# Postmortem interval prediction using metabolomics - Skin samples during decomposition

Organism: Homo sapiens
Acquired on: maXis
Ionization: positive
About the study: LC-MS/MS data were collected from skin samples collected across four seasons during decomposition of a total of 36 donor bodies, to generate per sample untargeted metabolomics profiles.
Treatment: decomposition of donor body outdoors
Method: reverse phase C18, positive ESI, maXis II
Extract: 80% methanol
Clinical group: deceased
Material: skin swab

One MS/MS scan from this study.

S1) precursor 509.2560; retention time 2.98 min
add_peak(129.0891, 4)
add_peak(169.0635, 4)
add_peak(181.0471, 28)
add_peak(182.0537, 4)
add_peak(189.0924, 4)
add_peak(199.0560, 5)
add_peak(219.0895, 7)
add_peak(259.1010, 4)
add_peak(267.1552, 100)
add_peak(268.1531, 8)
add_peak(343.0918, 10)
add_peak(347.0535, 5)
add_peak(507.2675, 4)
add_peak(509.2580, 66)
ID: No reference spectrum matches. No confident formula.
